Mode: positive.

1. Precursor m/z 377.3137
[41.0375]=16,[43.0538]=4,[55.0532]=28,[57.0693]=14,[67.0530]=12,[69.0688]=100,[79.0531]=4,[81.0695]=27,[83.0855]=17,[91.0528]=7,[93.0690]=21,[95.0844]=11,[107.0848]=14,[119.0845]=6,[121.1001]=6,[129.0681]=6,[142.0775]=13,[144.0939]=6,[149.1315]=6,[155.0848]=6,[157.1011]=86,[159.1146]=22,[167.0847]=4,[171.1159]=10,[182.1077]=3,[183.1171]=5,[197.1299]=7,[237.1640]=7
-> Fragments with one fitting formula: 171.1159 C13H15+, 157.1011 C12H13+, 155.0848 C12H11+, 149.1315 C11H17+, 107.0848 C8H11+, 93.0690 C7H9+, 83.0855 C6H11+, 81.0695 C6H9+, 69.0688 C5H9+, 57.0693 C4H9+, 55.0532 C4H7+, 41.0375 C3H5+. Candidate ion formulas, none certain: C23H41N2O2+ (score 0.20, explains 78%). Eluted at 612 s.

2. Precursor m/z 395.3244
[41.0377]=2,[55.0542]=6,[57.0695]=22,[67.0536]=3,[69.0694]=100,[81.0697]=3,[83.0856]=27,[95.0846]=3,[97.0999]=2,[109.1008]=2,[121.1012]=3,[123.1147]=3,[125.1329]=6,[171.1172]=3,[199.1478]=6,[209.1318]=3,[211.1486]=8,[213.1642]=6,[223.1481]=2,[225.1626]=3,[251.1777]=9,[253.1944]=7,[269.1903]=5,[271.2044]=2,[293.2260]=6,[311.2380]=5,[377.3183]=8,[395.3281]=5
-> Fragments with one fitting formula: 125.1329 C9H17+, 83.0856 C6H11+, 69.0694 C5H9+, 57.0695 C4H9+, 55.0542 C4H7+. Candidate ion formulas, none certain: C23H43N2O3+ (score 0.20, explains 71%). Eluted at 615 s.

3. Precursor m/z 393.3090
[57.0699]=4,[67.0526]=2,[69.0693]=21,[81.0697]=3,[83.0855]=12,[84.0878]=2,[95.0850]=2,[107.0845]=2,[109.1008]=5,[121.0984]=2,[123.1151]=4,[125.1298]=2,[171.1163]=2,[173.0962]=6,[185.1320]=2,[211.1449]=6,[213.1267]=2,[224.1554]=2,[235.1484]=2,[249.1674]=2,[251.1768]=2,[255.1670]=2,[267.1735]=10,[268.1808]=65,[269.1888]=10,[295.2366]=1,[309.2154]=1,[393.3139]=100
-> Fragments with one fitting formula: 109.1008 C8H13+, 83.0855 C6H11+, 69.0693 C5H9+, 57.0699 C4H9+. Eluted at 620 s.

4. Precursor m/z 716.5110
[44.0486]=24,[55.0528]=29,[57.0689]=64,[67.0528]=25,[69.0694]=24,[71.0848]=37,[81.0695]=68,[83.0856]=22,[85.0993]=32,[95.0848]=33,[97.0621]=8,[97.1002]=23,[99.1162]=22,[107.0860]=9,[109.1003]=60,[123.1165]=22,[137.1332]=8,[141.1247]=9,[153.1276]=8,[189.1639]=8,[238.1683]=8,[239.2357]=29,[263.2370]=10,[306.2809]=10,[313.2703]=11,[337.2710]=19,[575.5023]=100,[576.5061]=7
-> Fragments with one fitting formula: 153.1276 C10H17O+, 137.1332 C10H17+, 123.1165 C9H15+, 109.1003 C8H13+, 107.0860 C8H11+, 99.1162 C7H15+, 97.1002 C7H13+, 95.0848 C7H11+, 83.0856 C6H11+, 81.0695 C6H9+, 71.0848 C5H11+, 69.0694 C5H9+, 57.0689 C4H9+, 44.0486 C2H6N+. Eluted at 620 s.

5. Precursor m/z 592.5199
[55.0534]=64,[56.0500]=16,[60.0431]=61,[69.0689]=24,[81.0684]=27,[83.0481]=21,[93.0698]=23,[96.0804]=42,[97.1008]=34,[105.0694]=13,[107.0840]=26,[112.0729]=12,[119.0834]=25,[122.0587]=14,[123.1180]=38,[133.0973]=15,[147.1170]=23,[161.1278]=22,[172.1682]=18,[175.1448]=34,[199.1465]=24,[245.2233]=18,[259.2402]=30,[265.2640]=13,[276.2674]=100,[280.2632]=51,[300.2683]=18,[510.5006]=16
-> Reads as inorganic or metal-containing ion. A better scan would help confirm this. Eluted at 631 s.

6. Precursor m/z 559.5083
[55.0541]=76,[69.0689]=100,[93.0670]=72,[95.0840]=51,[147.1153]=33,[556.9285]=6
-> Fragments with one fitting formula: 69.0689 C5H9+, 55.0541 C4H7+. Eluted at 640 s.

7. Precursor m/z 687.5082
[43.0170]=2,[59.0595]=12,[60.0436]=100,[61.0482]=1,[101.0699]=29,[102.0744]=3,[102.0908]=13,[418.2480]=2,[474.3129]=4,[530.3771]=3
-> Fragments with one fitting formula: 101.0699 C4H9N2O+, 60.0436 C2H6NO+, 59.0595 C2H7N2+. Eluted at 641 s.

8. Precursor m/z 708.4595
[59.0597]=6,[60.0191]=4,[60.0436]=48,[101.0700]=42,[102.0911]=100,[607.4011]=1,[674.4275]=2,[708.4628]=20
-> Fragments with one fitting formula: 101.0700 C4H9N2O+, 60.0436 C2H6NO+, 59.0597 C2H7N2+. Eluted at 645 s.

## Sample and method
Organism: Penicillium atrosanguineum
Instrument: 6545 Q-TOF LC/MS
Study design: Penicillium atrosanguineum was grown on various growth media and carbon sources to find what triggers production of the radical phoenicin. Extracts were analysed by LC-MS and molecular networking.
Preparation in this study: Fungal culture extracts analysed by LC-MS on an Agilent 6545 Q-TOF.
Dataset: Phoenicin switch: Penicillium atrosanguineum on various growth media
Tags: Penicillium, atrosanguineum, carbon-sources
